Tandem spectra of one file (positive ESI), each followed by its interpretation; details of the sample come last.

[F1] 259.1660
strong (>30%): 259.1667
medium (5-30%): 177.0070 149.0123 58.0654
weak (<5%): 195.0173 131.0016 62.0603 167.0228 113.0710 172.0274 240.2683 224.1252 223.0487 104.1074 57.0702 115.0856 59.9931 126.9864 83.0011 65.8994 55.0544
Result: Best ion formula, uncertain: C15H24NaO2+. This ion alone may not settle the call. Elutes at 6.4 min.

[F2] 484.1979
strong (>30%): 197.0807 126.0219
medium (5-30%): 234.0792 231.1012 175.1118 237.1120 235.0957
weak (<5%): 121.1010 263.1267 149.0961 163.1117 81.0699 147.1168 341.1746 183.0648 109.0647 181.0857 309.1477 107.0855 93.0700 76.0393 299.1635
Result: Tentative formulas, best first: C23H34NO8S+ (score 0.83, explains 96%). Assuming C23H34NO8S+: fragment formulas: 263.1267 C15H19O4+, 237.1120 C13H17O4+, 235.0957 C13H15O4+, 234.0792 C9H16NO4S+, 231.1012 C14H15O3+, 197.0807 C10H13O4+, 175.1118 C12H15O+, 163.1117 C11H15O+, 149.0961 C10H13O+, 121.1010 C9H13+. Elutes at 5.2 min.

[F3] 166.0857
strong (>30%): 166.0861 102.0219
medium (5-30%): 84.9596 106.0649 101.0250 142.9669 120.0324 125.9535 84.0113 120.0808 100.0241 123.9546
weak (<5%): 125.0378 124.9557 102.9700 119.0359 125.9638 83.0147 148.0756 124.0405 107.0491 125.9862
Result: Ion C9H12NO2+, likely [M+H]+ of C9H11NO2; structure open. Elutes at 5.3 min.

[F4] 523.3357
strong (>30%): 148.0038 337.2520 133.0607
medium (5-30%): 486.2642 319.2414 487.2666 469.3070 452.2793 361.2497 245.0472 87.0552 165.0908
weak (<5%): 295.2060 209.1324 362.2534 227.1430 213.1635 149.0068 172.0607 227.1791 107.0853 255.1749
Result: [M+H]+ of C28H46N2O7; probably Asn-CA, CC(CCC(=O)NC(CC(N)=O)C(=O)O)C1CCC2C3C(O)CC4CC(O)CCC4(C)C3CC(O)C12C or a near isomer. Class: Steroids and steroid derivatives. Elutes at 4.7 min.
Chance of each structure for C28H46N2O7 [M+H]+: Asn-CA, CC(CCC(=O)NC(CC(N)=O)C(=O)O)C1CCC2C3C(O)CC4CC(O)CCC4(C)C3CC(O)C12C: 24%; something else: 76%
Annotated peaks: 469.3070: C28H41N2O4+ loss of 3 H2O; 452.2793: C28H38NO4+ loss of H9NO3; 362.2534: C18H36NO6+ loss of C10H11NO; 227.1430: C16H19O+; 209.1324: C16H17+; 165.0908: C10H13O2+; 133.0607: C4H9N2O3+; 87.0552: C3H7N2O+

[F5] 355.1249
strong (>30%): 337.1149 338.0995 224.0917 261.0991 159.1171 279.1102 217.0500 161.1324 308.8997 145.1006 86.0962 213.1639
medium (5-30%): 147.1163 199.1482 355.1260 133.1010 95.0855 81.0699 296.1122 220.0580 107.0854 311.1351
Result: Best ion formula, uncertain: C17H20N2NaO5+. Elutes at 4.7 min.
Annotated peaks: 355.1260: C17H20N2NaO5+ (precursor); 338.0995: C17H17NNaO5+ loss of NH3; 337.1149: C17H18N2NaO4+ loss of H2O; 296.1122: C15H17N2NaO3+•; 279.1102: C15H16N2NaO2+ loss of C2H4O3; 261.0991: C15H14N2NaO+ loss of C2H6O4; 224.0917: C11H14NO4+ loss of C6H6NNaO; 220.0580: C9H11NNaO4+ loss of C8H9NO; 217.0500: C12H9O4+ loss of C5H11N2NaO; 199.1482: C15H19+ loss of C2HN2NaO5; 161.1324: C12H17+ loss of C5H3N2NaO5; 159.1171: C12H15+ loss of C5H5N2NaO5; 147.1163: C11H15+; 145.1006: C11H13+; 133.1010: C10H13+; 107.0854: C8H11+; 95.0855: C7H11+; 86.0962: C5H12N+; 81.0699: C6H9+

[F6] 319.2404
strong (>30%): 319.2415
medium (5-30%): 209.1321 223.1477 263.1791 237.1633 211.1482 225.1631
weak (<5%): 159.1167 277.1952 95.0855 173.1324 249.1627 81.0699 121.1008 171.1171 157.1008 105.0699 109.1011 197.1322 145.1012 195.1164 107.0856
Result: Best ion formula, uncertain: C24H31+. May be an in-source fragment. Elutes at 4.8 min.
Annotated peaks: 319.2415: C24H31+ (precursor); 277.1952: C21H25+ loss of C3H6; 263.1791: C20H23+ loss of C4H8; 249.1627: C19H21+ loss of C5H10; 237.1633: C18H21+ loss of C6H10; 225.1631: C17H21+ loss of C7H10; 223.1477: C17H19+ loss of C7H12; 211.1482: C16H19+ loss of C8H12; 209.1321: C16H17+ loss of C8H14; 197.1322: C15H17+ loss of C9H14; 195.1164: C15H15+ loss of C9H16; 173.1324: C13H17+ loss of C11H14; 171.1171: C13H15+ loss of C11H16; 159.1167: C12H15+ loss of C12H16; 157.1008: C12H13+ loss of C12H18; 145.1012: C11H13+ loss of C13H18; 121.1008: C9H13+ loss of C15H18; 109.1011: C8H13+; 107.0856: C8H11+; 105.0699: C8H9+; 95.0855: C7H11+; 81.0699: C6H9+

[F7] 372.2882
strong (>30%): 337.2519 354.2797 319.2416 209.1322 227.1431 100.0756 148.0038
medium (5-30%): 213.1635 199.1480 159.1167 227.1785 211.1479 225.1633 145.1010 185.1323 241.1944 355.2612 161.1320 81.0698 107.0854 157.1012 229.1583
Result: [M+H-2H2O]+ of C24H41NO4; a weak lead is CC(CCC(N)=O)C1CCC2C3C(O)CC4CC(O)CCC4(C)C3CC(O)C12C or something close to it. Class: Steroids and steroid derivatives. Elutes at 5.1 min.
Chance of each structure for C24H41NO4 [M+H-2H2O]+: CC(CCC(N)=O)C1CCC2C3C(O)CC4CC(O)CCC4(C)C3CC(O)C12C: 38%; something else: 62%
Annotated peaks: 354.2797: C24H36NO+ loss of H2O; 337.2519: C24H33O+ loss of H2O + NH3; 319.2416: C24H31+ loss of 2 H2O + NH3; 241.1944: C18H25+ loss of C6H13NO2; 229.1583: C16H21O+ loss of C8H17NO; 227.1785: C17H23+ loss of C7H15NO2; 227.1431: C16H19O+ loss of C8H19NO; 225.1633: C17H21+ loss of C7H17NO2; 213.1635: C16H21+ loss of C8H17NO2; 211.1479: C16H19+ loss of C8H19NO2; 199.1480: C15H19+ loss of C9H19NO2; 185.1323: C14H17+ loss of C10H21NO2; 161.1320: C12H17+; 159.1167: C12H15+; 157.1012: C12H13+; 145.1010: C11H13+; 107.0854: C8H11+; 100.0756: C5H10NO+; 81.0698: C6H9+

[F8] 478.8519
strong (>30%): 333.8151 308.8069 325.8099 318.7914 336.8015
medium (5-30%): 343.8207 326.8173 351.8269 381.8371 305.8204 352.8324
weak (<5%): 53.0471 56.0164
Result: Likely inorganic or metal-containing ion. Elutes at 12.8 min.

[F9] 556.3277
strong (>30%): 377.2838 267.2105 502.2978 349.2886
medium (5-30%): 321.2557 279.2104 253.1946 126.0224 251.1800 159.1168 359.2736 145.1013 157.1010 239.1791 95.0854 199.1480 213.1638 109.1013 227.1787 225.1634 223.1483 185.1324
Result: Ion C29H50NO7S+, likely [M+H]+ of C29H49NO7S; structure open. Class: Steroids and steroid derivatives. Elutes at 5.3 min.
Annotated peaks: 502.2978: C29H44NO4S+ loss of 3 H2O; 377.2838: C27H37O+ loss of C2H13NO6S; 359.2736: C27H35+ loss of C2H15NO7S; 349.2886: C26H37+; 279.2104: C21H27+; 267.2105: C20H27+; 253.1946: C19H25+; 251.1800: C19H23+; 239.1791: C18H23+; 227.1787: C17H23+; 225.1634: C17H21+; 223.1483: C17H19+; 213.1638: C16H21+; 199.1480: C15H19+; 185.1324: C14H17+; 159.1168: C12H15+; 157.1010: C12H13+; 145.1013: C11H13+; 126.0224: C2H8NO3S+; 109.1013: C8H13+; 95.0854: C7H11+

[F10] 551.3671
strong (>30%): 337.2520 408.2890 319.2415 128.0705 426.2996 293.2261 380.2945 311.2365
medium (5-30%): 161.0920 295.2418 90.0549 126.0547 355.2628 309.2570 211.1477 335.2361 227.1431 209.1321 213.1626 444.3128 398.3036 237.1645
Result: Ion C30H51N2O7+, likely [M+H]+ of C30H50N2O7; structure open. Class: Steroids and steroid derivatives. Elutes at 5.1 min.
Chance of each structure for C30H50N2O7 [M+H]+: CC(NC(=O)C(C)NC(=O)CCC(C)C1CCC2C3C(O)CC4CC(O)CCC4(C)C3CC(O)C12C)C(=O)O (in silico): 21%; CC(CCC(=O)NCCC(=O)NCCC(=O)O)C1CCC2C3C(O)CC4CC(O)CCC4(C)C3CC(O)C12C: 5%; something else: 74%
Annotated peaks: 426.2996: C27H40NO3+ loss of C3H11NO4; 408.2890: C27H38NO2+ loss of C3H13NO5; 355.2628: C24H35O2+ loss of C6H16N2O5; 311.2365: C22H31O+; 309.2570: C23H33+; 295.2418: C22H31+; 293.2261: C22H29+; 237.1645: C18H21+; 227.1431: C16H19O+; 211.1477: C16H19+; 209.1321: C16H17+; 161.0920: C6H13N2O3+; 128.0705: C6H10NO2+; 126.0547: C6H8NO2+; 90.0549: C3H8NO2+

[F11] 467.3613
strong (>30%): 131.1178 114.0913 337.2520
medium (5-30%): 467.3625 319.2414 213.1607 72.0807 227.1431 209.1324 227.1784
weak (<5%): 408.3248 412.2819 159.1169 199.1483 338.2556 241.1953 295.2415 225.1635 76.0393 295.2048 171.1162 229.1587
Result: Best ion formula, uncertain: C30H47N2O2+. Elutes at 5.0 min.
Annotated peaks: 467.3625: C30H47N2O2+ (precursor); 408.3248: C28H42NO+ loss of C2H5NO; 337.2520: C24H33O+ loss of C6H14N2O; 319.2414: C24H31+ loss of C6H16N2O2; 227.1784: C17H23+; 227.1431: C16H19O+; 209.1324: C16H17+; 131.1178: C6H15N2O+; 114.0913: C6H12NO+; 72.0807: C4H10N+

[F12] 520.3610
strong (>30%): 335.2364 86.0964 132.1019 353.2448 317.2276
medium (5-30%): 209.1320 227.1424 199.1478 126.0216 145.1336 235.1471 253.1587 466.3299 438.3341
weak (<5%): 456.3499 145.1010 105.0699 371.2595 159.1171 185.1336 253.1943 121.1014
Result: Ion C30H50NO6+, likely [M+H]+ of C30H49NO6; structure open. Class: Steroids and steroid derivatives. Elutes at 5.6 min.
Annotated peaks: 466.3299: C30H44NO3+ loss of 3 H2O; 253.1587: C18H21O+; 235.1471: C18H19+; 227.1424: C16H19O+; 209.1320: C16H17+; 199.1478: C15H19+; 159.1171: C12H15+; 145.1010: C11H13+; 132.1019: C6H14NO2+; 105.0699: C8H9+; 86.0964: C5H12N+

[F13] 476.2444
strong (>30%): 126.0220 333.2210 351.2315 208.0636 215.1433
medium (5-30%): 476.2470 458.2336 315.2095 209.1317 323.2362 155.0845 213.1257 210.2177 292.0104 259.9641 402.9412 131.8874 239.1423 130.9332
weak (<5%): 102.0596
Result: Tentative formulas, best first: C26H38NO5S+ (score 0.88, explains 70%). Assuming C26H38NO5S+: peaks explained: 351.2315 C24H31O2+, 333.2210 C24H29O+, 323.2362 C23H31O+, 315.2095 C24H27+, 239.1423 C17H19O+, 215.1433 C15H19O+, 209.1317 C16H17+, 208.0636 C7H14NO4S+, 155.0845 C12H11+, 126.0220 C2H8NO3S+. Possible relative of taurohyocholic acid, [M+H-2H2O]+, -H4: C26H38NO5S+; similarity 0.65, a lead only. Elutes at 5.6 min.

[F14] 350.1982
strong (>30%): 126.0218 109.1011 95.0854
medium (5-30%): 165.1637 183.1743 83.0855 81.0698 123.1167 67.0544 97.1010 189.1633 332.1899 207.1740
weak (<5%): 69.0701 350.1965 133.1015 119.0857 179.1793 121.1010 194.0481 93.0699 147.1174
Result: Ion C16H32NO5S+, likely [M+H]+ of C16H31NO5S; structure open. Class: Fatty Acyls. Elutes at 5.5 min.
Annotated peaks: 350.1965: C16H32NO5S+ (precursor); 207.1740: C14H23O+ loss of C2H9NO4S; 189.1633: C14H21+ loss of C2H11NO5S; 183.1743: C12H23O+ loss of C4H9NO4S; 165.1637: C12H21+ loss of C4H11NO5S; 126.0218: C2H8NO3S+; 123.1167: C9H15+; 109.1011: C8H13+; 97.1010: C7H13+; 95.0854: C7H11+; 83.0855: C6H11+; 81.0698: C6H9+; 69.0701: C5H9+; 67.0544: C5H7+

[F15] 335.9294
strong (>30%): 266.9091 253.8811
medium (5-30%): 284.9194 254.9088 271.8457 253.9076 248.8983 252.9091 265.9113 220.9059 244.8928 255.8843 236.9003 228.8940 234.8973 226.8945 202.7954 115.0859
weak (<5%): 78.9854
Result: Likely inorganic or metal-containing ion. Elutes at 12.8 min.

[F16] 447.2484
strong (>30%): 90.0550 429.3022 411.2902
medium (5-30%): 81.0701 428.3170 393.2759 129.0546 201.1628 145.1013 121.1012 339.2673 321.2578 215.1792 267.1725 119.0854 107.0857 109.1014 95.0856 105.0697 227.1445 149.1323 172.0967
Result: Best ion formula, uncertain: C24H40KO5+. This ion alone may not settle the call. Some main peaks are unassigned, so the spectrum may be mixed. Elutes at 5.7 min.

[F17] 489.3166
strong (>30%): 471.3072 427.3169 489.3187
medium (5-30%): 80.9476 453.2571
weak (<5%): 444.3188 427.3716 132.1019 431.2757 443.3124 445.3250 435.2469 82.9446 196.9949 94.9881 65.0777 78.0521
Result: Ion C27H46NaO6+, likely [M+Na]+ of C27H46O6; structure open. Class: Steroids and steroid derivatives. Elutes at 5.9 min.
Chance of each structure for C27H46O6 [M+Na]+: CC(CCC(O)C(C)C(=O)O)C1CCC2C3C(O)CC4CC(O)CCC4(C)C3CC(O)C12C: 7%; CC(CCCC(C)(O)C(=O)O)C1CCC2C3C(O)CC4CC(O)CCC4(C)C3CC(O)C12C: 5%; something else: 88%
Annotated peaks: 489.3187: C27H46NaO6+ (precursor); 471.3072: C27H44NaO5+ loss of H2O; 427.3169: C26H44NaO3+ loss of CH2O3

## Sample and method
Source: Panthera leo
Acquired on: Q Exactive
Study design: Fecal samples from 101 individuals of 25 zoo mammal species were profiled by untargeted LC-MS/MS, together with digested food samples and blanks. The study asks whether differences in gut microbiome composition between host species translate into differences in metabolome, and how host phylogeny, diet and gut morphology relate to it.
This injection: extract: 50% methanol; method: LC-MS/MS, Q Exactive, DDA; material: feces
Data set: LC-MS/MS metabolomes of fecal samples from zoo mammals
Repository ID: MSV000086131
